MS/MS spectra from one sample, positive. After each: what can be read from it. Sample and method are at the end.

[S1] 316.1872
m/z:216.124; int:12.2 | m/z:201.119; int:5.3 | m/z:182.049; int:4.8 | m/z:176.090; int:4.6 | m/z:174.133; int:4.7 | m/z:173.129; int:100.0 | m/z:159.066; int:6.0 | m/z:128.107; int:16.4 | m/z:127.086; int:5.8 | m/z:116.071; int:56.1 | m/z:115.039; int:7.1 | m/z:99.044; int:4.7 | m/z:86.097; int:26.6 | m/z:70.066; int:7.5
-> C14H26N3O5+; most likely C14H25N3O5 as [M+H]+. No structure assigned. Eluted at 3.1 min.
Chance of each structure for C14H25N3O5 [M+H]+: Ser-Ile-Pro, CCC(C)C(NC(=O)C(N)CO)C(=O)N1CCCC1C(=O)O 0.22; Ser-Leu-Pro, CC(C)CC(NC(=O)C(N)CO)C(=O)N1CCCC1C(=O)O 0.17; not listed 0.61
Peaks: 70.066 C4H8N+; 86.097 C5H12N+; 99.044 C5H7O2+; 115.039 C5H7O3+; 116.071 C5H10NO2+; 127.086 C6H11N2O+ (C8H15NO4 lost); 128.107 C7H14NO+ (C7H12N2O4 lost); 159.066 C7H11O4+ (C7H15N3O lost); 173.129 C8H17N2O2+ (C6H9NO3 lost); 216.124 C10H18NO4+ (C4H8N2O lost)

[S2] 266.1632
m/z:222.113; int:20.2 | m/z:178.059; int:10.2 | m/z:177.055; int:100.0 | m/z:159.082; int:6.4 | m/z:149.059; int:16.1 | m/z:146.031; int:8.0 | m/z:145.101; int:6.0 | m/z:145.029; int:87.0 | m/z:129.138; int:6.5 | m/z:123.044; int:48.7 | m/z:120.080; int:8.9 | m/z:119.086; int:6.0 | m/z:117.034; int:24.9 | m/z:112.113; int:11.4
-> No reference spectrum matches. Formula: undetermined. Small ions: 119.086 C9H11+, 112.113 C7H14N+. Eluted at 3.2 min.

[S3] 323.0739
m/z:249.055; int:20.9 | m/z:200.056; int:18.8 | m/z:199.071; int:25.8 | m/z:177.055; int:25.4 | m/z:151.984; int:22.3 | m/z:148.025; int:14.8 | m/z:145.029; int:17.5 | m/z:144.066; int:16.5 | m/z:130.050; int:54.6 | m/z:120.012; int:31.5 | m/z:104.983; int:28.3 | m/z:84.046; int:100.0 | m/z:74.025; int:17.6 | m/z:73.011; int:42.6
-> [M+H]+ of C11H18N2O5S2; best candidate, uncertain: gamma-glutamyl-S-allylmercaptocysteine, C=CCSSCC(NC(=O)CCC(N)C(=O)O)C(=O)O. Eluted at 3.3 min.
Chance of each structure for C11H18N2O5S2 [M+H]+: gamma-glutamyl-S-allylmercaptocysteine, C=CCSSCC(NC(=O)CCC(N)C(=O)O)C(=O)O 0.65; not listed 0.35
Peaks: 73.011 C3H5S+; 84.046 C4H6NO+; 120.012 C3H6NO2S+; 130.050 C5H8NO3+ (C6H11NO2S2 lost); 144.066 C6H10NO3+ (C5H9NO2S2 lost); 145.029 C9H5O2+ (C2H14N2O3S2 lost); 151.984 C3H6NO2S2+ (C8H13NO3 lost); 177.055 C10H9O3+ (CH10N2O2S2 lost); 199.071 C8H11N2O4+ (C3H8OS2 lost); 249.055 C8H13N2O5S+ (C3H6S lost)

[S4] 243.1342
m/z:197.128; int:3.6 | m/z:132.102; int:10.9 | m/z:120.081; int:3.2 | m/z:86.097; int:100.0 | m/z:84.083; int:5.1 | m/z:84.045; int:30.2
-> C11H19N2O4+; most likely C11H18N2O4 as [M+H]+. No structure assigned. A better scan would help confirm this. Eluted at 3.4 min.
Chance of each structure for C11H18N2O4 [M+H]+: Pyroglutamylleucine, CC(C)CC(NC(=O)C1CCC(=O)N1)C(=O)O 0.21; not listed 0.79
Peaks: 84.045 C4H6NO+ (C7H13NO3 lost); 86.097 C5H12N+ (C6H7NO4 lost); 132.102 C6H14NO2+ (C5H5NO2 lost)

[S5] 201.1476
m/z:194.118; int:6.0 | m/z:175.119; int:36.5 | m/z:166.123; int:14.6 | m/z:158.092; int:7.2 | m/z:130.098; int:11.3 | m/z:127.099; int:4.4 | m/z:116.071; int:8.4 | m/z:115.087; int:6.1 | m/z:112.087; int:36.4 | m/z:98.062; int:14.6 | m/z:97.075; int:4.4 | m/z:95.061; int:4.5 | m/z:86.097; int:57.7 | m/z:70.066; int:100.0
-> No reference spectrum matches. Formula: undetermined. Small ions: 158.092 C6H12N3O2+, 130.098 C5H12N3O+, 112.087 C5H10N3+. Eluted at 3.5 min.

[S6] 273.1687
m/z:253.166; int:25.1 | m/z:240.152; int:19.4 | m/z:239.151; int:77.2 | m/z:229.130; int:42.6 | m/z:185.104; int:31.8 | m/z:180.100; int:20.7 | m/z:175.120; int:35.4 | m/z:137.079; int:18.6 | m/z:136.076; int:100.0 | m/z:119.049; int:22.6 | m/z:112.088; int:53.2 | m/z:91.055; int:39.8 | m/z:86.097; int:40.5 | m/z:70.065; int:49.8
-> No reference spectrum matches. Formula: undetermined. Small ions: 91.055 C7H7+, 86.097 C5H12N+, 70.065 C4H8N+. Eluted at 3.6 min.

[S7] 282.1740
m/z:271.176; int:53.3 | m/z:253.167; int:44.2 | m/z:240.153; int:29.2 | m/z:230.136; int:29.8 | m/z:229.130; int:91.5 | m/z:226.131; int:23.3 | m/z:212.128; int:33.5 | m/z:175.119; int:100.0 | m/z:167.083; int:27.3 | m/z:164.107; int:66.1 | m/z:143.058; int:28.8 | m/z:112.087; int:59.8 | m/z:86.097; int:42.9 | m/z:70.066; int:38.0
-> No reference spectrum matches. Formula: undetermined. Small ions: 112.087 C5H10N3+, 86.097 C5H12N+. Eluted at 3.6 min.

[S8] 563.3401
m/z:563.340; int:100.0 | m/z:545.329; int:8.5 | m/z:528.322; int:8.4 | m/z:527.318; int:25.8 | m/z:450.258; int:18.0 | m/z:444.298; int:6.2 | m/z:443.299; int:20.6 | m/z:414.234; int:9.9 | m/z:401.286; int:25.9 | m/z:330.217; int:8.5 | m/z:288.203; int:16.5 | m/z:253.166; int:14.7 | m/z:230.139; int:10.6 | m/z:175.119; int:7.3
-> C24H47N6O9+; most likely C24H46N6O9 as [M+H]+. No structure assigned. Eluted at 3.6 min.
Peaks: 175.119 C6H15N4O2+; 230.139 C11H20NO4+; 450.258 C18H36N5O8+ (C6H11NO lost); 545.329 C24H45N6O8+ (H2O lost); 563.340 C24H47N6O9+ (precursor)

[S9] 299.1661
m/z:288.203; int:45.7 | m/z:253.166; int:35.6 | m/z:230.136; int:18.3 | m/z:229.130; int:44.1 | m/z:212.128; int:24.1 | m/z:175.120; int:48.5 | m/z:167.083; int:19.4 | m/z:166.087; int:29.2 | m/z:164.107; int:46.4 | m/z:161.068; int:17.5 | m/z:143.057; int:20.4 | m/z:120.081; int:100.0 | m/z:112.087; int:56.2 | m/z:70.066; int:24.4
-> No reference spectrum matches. Formula: undetermined. Small ions: 112.087 C5H10N3+, 70.066 C4H8N+. Eluted at 3.6 min.

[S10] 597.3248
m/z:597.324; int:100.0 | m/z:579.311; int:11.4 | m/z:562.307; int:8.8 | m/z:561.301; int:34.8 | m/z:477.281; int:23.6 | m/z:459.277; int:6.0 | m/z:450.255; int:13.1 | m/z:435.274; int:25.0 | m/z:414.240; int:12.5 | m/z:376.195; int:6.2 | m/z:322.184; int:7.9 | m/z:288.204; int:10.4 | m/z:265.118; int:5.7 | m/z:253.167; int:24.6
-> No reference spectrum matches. Formula: undetermined. Losses from the precursor: C6H10O5 to 435.274. Eluted at 3.7 min.

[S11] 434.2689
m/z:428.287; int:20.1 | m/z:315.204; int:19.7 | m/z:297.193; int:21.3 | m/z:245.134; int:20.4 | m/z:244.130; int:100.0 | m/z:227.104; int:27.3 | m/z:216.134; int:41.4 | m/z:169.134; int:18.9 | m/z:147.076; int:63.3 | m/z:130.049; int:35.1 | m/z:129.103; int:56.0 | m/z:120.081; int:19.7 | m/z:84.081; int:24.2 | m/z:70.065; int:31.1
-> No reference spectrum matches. Formula: undetermined. Small ions: 169.134 C9H17N2O+, 129.103 C6H13N2O+, 120.081 C8H10N+, 84.081 C5H10N+, 70.065 C4H8N+. Eluted at 3.7 min.

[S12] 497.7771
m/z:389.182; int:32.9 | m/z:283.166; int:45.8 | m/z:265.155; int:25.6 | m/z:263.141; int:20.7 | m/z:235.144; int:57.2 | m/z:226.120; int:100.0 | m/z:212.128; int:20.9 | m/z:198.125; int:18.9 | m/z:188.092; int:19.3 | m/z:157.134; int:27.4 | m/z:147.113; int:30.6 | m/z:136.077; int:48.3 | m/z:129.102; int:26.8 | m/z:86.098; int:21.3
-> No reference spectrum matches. Formula: undetermined. Small ions: 157.134 C8H17N2O+, 147.113 C6H15N2O2+, 136.077 C8H10NO+. Eluted at 3.7 min.

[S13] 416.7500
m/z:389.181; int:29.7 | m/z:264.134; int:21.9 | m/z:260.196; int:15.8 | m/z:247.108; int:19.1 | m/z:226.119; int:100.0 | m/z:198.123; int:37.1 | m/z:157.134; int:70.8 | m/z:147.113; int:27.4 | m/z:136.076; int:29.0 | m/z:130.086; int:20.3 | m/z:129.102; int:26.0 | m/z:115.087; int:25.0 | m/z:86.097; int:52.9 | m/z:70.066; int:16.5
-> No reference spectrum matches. Formula: undetermined. Small ions: 157.134 C8H17N2O+, 147.113 C6H15N2O2+, 129.102 C6H13N2O+, 115.087 C5H11N2O+, 86.097 C5H12N+. Eluted at 3.8 min.

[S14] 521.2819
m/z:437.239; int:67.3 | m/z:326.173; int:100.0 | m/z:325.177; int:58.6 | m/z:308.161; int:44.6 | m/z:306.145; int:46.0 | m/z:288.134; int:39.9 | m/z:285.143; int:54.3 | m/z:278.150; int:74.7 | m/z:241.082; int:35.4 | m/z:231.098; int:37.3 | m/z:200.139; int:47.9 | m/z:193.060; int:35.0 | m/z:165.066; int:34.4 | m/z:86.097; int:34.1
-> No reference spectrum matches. Formula: undetermined. Small ions: 86.097 C5H12N+. Eluted at 3.8 min.

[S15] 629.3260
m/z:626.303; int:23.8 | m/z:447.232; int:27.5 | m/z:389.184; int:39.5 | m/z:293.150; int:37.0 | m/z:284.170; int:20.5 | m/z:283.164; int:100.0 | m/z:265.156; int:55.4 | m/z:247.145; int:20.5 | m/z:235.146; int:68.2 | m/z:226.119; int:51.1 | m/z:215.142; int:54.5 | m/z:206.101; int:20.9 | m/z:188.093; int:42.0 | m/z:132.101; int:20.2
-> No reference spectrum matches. Formula: undetermined. Eluted at 3.8 min.

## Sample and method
Source given for the study: food metagenome
Instrument: maXis
Preparation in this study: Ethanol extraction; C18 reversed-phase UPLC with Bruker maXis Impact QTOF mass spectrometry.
This injection: extract: ethanol; material: food; method: C18 RP-UPLC, Bruker maXis Impact QTOF
Dataset: ONR - Human Diet - QTOF
Accession: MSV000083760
